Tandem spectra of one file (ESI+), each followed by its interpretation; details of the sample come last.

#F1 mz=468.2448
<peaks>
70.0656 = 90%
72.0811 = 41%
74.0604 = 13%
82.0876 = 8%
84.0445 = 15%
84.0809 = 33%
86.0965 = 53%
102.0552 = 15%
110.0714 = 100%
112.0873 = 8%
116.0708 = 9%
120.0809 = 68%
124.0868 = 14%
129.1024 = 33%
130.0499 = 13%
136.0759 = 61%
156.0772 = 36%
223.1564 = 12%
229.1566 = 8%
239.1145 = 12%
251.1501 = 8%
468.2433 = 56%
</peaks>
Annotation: Ion formula probably C21H34N5O7+. This ion alone may not settle the call. Retention time: 0.6 min.

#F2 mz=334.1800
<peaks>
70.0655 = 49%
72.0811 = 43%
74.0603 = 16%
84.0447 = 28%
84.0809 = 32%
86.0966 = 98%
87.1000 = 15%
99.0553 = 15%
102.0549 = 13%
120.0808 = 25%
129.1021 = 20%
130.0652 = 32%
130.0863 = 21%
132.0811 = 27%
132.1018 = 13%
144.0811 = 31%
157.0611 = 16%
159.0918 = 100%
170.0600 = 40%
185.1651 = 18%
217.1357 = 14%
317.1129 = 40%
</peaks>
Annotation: Ion C14H28N3O4S+, likely [M+H]+ of C14H27N3O4S; structure open. Retention time: 0.8 min.

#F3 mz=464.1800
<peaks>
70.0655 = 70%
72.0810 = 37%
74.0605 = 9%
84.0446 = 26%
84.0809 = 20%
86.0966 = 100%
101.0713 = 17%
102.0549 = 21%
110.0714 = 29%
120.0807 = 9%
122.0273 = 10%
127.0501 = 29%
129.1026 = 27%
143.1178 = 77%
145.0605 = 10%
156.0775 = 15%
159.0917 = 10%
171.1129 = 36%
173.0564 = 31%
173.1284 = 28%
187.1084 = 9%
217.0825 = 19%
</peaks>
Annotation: Fragment formulas: 173.0564 C6H9N2O4+, 171.1129 C8H15N2O2+, 143.1178 C7H15N2O+, 86.0966 C5H12N+, 72.0810 C4H10N+, 70.0655 C4H8N+. Ion formula probably C17H30N5O8S+. Retention time: 0.7 min.

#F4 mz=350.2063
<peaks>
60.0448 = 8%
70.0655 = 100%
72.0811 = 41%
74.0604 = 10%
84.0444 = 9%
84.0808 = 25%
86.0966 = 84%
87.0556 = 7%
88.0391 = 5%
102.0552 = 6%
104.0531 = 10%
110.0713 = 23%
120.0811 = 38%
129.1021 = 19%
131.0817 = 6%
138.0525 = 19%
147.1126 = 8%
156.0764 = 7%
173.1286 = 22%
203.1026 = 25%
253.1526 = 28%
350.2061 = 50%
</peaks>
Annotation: Fragment formulas: 253.1526 C11H22N2NaO3+, 203.1026 C8H15N2O4+, 120.0811 C8H10N+, 86.0966 C5H12N+, 72.0811 C4H10N+, 70.0655 C4H8N+. Ion C16H29N3NaO4+, likely [M+Na]+ of C16H29N3O4; structure open. Retention time: 1.1 min.

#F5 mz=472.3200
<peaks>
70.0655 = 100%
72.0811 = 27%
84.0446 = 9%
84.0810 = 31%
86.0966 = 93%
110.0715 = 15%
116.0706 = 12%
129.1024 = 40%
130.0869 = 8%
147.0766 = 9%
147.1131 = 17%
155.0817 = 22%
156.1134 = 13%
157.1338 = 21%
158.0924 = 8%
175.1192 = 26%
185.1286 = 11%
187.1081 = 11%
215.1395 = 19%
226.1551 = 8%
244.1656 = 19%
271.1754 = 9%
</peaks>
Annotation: Fragments with one fitting formula: 157.1338 C8H17N2O+, 155.0817 C7H11N2O2+, 147.1131 C6H15N2O2+, 110.0715 C5H8N3+, 86.0966 C5H12N+, 84.0810 C5H10N+, 72.0811 C4H10N+, 70.0655 C4H8N+. Possible markers: 110.0715 (histidine immonium), 86.0966 (leucine or isoleucine immonium), 84.0810 (lysine or pipecolate immonium). No formula scored well. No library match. Retention time: 0.5 min.

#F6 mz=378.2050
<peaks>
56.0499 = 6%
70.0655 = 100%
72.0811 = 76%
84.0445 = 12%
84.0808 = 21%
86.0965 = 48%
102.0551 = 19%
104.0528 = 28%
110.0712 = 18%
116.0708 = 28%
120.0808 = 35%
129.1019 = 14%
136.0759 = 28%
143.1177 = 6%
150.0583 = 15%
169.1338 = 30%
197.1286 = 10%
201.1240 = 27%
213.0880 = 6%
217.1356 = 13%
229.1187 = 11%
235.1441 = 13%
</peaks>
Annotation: Fragments with one fitting formula: 169.1338 C9H17N2O+, 136.0759 C8H10NO+, 120.0808 C8H10N+, 116.0708 C5H10NO2+, 86.0965 C5H12N+, 84.0808 C5H10N+, 72.0811 C4H10N+, 70.0655 C4H8N+. Possible markers: 136.0759 (tyrosine immonium), 120.0808 (phenylalanine immonium), 86.0965 (leucine or isoleucine immonium). Tentative formulas, best first: C16H32N3O5S+ (96% of fragment height). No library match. Retention time: 0.7 min.

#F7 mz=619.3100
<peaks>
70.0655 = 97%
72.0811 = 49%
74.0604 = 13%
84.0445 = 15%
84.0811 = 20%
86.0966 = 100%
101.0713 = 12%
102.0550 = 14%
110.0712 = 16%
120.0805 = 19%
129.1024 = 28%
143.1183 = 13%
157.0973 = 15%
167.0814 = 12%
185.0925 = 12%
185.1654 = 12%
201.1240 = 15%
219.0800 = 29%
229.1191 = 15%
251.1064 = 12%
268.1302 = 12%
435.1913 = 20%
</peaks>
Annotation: Fragments with one fitting formula: 157.0973 C7H13N2O2+, 120.0805 C8H10N+, 110.0712 C5H8N3+, 86.0966 C5H12N+, 84.0811 C5H10N+, 84.0445 C4H6NO+, 72.0811 C4H10N+, 70.0655 C4H8N+. Possible markers: 120.0805 (phenylalanine immonium), 110.0712 (histidine immonium), 86.0966 (leucine or isoleucine immonium). No formula scored well. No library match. Retention time: 2.2 min.

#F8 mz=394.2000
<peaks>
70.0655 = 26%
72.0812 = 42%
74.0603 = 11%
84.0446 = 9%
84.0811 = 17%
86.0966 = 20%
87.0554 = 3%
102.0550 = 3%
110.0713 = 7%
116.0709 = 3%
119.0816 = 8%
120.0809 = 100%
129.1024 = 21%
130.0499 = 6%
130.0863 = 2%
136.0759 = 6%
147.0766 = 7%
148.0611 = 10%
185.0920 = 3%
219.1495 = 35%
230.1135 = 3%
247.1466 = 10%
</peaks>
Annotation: Fragments with one fitting formula: 120.0809 C8H10N+, 119.0816 C4H11N2O2+, 86.0966 C5H12N+, 84.0811 C5H10N+, 84.0446 C4H6NO+, 74.0603 C3H8NO+, 72.0812 C4H10N+, 70.0655 C4H8N+. Possible markers: 120.0809 (phenylalanine immonium), 84.0811 (lysine or pipecolate immonium), 70.0655 (proline immonium). Tentative formulas, best first: C16H32N3O6S+ (100% of fragment height). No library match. Retention time: 0.7 min.

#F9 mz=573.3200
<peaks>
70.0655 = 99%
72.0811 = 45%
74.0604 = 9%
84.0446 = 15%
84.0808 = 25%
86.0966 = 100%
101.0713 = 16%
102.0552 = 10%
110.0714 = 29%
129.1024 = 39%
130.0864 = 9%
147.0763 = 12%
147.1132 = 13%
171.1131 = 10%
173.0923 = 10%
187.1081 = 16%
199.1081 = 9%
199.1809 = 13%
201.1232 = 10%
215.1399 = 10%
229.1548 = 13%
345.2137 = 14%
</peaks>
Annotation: Fragments with one fitting formula: 147.1132 C6H15N2O2+, 110.0714 C5H8N3+, 101.0713 C4H9N2O+, 86.0966 C5H12N+, 84.0808 C5H10N+, 84.0446 C4H6NO+, 72.0811 C4H10N+, 70.0655 C4H8N+. Possible markers: 110.0714 (histidine immonium), 86.0966 (leucine or isoleucine immonium), 84.0808 (lysine or pipecolate immonium). Tentative formulas, best first: C28H49N2O8S+ (94% of fragment height). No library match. Retention time: 2.2 min.

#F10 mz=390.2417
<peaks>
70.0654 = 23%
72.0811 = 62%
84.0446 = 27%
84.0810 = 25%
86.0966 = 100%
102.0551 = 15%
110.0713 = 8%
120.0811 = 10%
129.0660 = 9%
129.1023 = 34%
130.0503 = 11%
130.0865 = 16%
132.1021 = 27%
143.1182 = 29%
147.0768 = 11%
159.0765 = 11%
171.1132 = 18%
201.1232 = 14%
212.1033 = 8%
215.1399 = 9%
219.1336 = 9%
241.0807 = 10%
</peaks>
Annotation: Tentative formulas, best first: C18H36N3O4S+ (97% of fragment height). The first would be C18H35N3O4S as [M+H]+. Assuming C18H36N3O4S+: peaks explained: 143.1182 C7H15N2O+, 132.1021 C6H14NO2+, 86.0966 C5H12N+, 84.0810 C5H10N+, 84.0446 C4H6NO+, 72.0811 C4H10N+. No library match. Retention time: 0.8 min.

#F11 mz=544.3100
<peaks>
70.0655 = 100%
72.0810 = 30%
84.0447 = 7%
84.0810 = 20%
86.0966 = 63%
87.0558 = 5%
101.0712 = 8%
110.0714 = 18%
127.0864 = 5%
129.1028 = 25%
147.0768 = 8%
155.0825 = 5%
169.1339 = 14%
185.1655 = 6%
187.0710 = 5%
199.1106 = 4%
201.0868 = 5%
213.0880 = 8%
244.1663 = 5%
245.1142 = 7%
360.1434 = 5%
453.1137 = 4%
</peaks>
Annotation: Fragments with one fitting formula: 169.1339 C9H17N2O+, 147.0768 C5H11N2O3+, 110.0714 C5H8N3+, 101.0712 C4H9N2O+, 86.0966 C5H12N+, 84.0810 C5H10N+, 72.0810 C4H10N+, 70.0655 C4H8N+. Possible markers: 110.0714 (histidine immonium), 86.0966 (leucine or isoleucine immonium), 84.0810 (lysine or pipecolate immonium). No formula scored well. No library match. Retention time: 0.7 min.

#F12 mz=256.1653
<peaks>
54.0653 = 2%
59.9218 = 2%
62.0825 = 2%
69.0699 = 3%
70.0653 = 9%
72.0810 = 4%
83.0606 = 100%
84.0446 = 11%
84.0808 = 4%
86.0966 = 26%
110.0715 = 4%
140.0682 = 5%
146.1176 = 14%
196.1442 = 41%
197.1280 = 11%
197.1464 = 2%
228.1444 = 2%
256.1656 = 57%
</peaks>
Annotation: Losses from the precursor: C2H4O2 to 196.1442. Ion formula probably C12H22N3O3+. This ion alone may not settle the call. Retention time: 1.4 min.

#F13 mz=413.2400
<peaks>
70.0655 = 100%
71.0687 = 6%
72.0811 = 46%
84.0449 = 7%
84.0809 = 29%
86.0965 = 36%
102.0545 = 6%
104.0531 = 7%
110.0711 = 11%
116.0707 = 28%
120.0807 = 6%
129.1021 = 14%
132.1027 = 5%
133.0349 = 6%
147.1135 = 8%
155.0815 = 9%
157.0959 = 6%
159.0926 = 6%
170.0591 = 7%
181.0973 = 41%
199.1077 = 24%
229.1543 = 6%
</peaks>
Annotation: Fragments: 181.0973 C9H13N2O2+, 86.0965 C5H12N+, 72.0811 C4H10N+, 70.0655 C4H8N+. Ion formula probably C19H33N4O6+. Retention time: 1.5 min.
Ranked candidates for C19H32N4O6 [M+H]+: CC(C)C(NC(=O)C(NC(=O)C1CCCN1)C(C)O)C(=O)N1CCCC1C(=O)O (in silico), p=0.13; none of these, p=0.87

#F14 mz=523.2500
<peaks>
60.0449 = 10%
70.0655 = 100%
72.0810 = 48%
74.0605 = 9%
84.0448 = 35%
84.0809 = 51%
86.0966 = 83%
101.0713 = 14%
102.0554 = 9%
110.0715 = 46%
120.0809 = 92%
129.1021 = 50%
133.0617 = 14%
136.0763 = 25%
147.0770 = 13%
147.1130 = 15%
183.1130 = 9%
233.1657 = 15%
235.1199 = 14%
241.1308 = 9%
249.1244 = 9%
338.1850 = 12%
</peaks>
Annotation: Fragments with one fitting formula: 136.0763 C8H10NO+, 120.0809 C8H10N+, 110.0715 C5H8N3+, 86.0966 C5H12N+, 84.0809 C5H10N+, 84.0448 C4H6NO+, 72.0810 C4H10N+, 70.0655 C4H8N+. Possible markers: 136.0763 (tyrosine immonium), 120.0809 (phenylalanine immonium), 110.0715 (histidine immonium). Tentative formulas, best first: C22H39N2O12+ (90% of fragment height). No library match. Retention time: 2.0 min.

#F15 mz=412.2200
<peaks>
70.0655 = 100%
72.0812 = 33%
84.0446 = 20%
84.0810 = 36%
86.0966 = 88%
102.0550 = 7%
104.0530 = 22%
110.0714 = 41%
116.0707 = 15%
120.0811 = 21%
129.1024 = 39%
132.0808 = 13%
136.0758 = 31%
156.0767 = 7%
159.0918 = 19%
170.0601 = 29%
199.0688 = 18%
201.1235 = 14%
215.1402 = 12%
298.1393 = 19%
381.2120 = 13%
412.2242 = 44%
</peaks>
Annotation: Fragments with one fitting formula: 136.0758 C8H10NO+, 120.0811 C8H10N+, 110.0714 C5H8N3+, 86.0966 C5H12N+, 84.0810 C5H10N+, 84.0446 C4H6NO+, 72.0812 C4H10N+, 70.0655 C4H8N+. Possible markers: 136.0758 (tyrosine immonium), 120.0811 (phenylalanine immonium), 110.0714 (histidine immonium). No formula scored well. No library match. Retention time: 2.1 min.

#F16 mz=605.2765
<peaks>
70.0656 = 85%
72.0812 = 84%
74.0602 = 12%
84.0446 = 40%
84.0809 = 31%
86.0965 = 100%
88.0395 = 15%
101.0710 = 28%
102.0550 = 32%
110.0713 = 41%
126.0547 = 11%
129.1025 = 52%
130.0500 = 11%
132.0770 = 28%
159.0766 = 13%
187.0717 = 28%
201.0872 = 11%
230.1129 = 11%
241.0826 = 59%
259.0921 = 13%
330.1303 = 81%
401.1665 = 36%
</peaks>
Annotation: Fragments with one fitting formula: 110.0713 C5H8N3+, 102.0550 C4H8NO2+, 101.0710 C4H9N2O+, 86.0965 C5H12N+, 84.0809 C5H10N+, 84.0446 C4H6NO+, 72.0812 C4H10N+, 70.0656 C4H8N+. Possible markers: 110.0713 (histidine immonium), 86.0965 (leucine or isoleucine immonium), 84.0809 (lysine or pipecolate immonium). No formula scored well. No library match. Retention time: 0.5 min.

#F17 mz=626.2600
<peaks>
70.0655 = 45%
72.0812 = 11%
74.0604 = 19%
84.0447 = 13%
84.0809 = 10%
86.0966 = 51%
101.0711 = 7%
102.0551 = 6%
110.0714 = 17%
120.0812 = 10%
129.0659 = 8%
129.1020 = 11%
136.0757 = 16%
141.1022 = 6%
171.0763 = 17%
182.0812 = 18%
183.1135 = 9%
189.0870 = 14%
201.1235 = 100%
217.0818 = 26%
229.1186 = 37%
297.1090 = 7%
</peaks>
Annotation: Fragments with one fitting formula: 171.0763 C7H11N2O3+, 136.0757 C8H10NO+, 110.0714 C5H8N3+, 86.0966 C5H12N+, 84.0447 C4H6NO+, 74.0604 C3H8NO+, 72.0812 C4H10N+, 70.0655 C4H8N+. Possible markers: 136.0757 (tyrosine immonium), 110.0714 (histidine immonium), 86.0966 (leucine or isoleucine immonium). No formula scored well. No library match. Retention time: 2.5 min.

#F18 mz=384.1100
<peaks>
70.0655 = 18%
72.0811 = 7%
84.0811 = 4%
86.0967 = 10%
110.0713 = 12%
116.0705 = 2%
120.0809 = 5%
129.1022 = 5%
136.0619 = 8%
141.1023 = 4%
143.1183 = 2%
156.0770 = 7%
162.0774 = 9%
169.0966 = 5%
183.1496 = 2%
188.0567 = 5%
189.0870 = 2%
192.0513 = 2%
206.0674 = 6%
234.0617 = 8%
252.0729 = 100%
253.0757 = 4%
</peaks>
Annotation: Fragments with one fitting formula: 162.0774 C7H8N5+, 156.0770 C6H10N3O2+, 136.0619 C5H6N5+, 110.0713 C5H8N3+, 86.0967 C5H12N+, 72.0811 C4H10N+, 70.0655 C4H8N+. Possible markers: 70.0655 (proline immonium). No formula scored well. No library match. Retention time: 0.9 min.

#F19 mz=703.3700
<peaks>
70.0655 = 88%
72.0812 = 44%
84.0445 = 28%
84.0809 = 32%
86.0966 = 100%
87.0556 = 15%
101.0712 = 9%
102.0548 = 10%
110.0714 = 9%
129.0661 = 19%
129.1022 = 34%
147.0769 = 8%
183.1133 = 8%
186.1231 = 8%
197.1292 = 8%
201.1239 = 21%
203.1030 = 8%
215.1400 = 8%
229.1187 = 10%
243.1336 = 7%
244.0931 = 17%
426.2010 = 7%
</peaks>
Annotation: Fragments with one fitting formula: 129.0661 C5H9N2O2+, 102.0548 C4H8NO2+, 87.0556 C3H7N2O+, 86.0966 C5H12N+, 84.0809 C5H10N+, 84.0445 C4H6NO+, 72.0812 C4H10N+, 70.0655 C4H8N+. Possible markers: 86.0966 (leucine or isoleucine immonium), 84.0809 (lysine or pipecolate immonium), 84.0445 (glutamate or glutamine fragment). No formula scored well. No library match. Retention time: 2.4 min.

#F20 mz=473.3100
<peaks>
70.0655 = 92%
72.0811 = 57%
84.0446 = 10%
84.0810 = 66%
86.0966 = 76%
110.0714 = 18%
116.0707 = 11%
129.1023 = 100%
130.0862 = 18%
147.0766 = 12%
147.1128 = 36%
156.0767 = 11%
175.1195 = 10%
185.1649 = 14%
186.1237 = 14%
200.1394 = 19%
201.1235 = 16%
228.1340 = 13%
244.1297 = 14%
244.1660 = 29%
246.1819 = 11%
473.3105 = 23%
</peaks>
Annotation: Assigned ions: 86.0966 C5H12N+, 70.0655 C4H8N+. Ion C21H41N6O6+, likely [M+H]+ of C21H40N6O6; structure open. Retention time: 0.3 min.

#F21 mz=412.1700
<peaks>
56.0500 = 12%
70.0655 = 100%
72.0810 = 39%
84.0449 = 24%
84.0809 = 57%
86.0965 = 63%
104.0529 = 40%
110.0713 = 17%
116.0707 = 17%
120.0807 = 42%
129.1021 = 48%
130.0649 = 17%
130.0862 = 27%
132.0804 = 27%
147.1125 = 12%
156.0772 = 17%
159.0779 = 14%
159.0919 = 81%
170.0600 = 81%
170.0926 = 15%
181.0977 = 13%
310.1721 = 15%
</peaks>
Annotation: Fragments with one fitting formula: 159.0919 C10H11N2+, 132.0804 C9H10N+, 120.0807 C8H10N+, 86.0965 C5H12N+, 84.0809 C5H10N+, 84.0449 C4H6NO+, 72.0810 C4H10N+, 70.0655 C4H8N+. Possible markers: 159.0919 (tryptophan immonium), 120.0807 (phenylalanine immonium), 86.0965 (leucine or isoleucine immonium). Tentative formulas, best first: C22H26N3O3S+ (97% of fragment height). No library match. Retention time: 1.2 min.

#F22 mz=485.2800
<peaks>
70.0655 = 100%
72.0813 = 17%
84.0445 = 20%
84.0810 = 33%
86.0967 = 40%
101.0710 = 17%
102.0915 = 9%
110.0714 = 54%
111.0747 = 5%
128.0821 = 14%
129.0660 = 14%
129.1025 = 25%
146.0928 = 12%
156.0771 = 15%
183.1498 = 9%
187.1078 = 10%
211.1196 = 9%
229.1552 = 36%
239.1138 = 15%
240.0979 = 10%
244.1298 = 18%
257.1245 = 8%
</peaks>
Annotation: Fragments with one fitting formula: 128.0821 C5H10N3O+, 110.0714 C5H8N3+, 101.0710 C4H9N2O+, 86.0967 C5H12N+, 84.0810 C5H10N+, 84.0445 C4H6NO+, 72.0813 C4H10N+, 70.0655 C4H8N+. Possible markers: 110.0714 (histidine immonium), 86.0967 (leucine or isoleucine immonium), 84.0810 (lysine or pipecolate immonium). No formula scored well. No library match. Retention time: 0.6 min.

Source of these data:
Organism: Mus musculus
Mass spectrometer: Q Exactive
Study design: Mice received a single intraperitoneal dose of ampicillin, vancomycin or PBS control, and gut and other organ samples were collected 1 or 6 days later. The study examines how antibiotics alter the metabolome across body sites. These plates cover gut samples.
Material: jejunum
Method: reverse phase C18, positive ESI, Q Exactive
Extract: methanol-water (1:1)
Data set: ABX 3D Mouse Plates 1-16
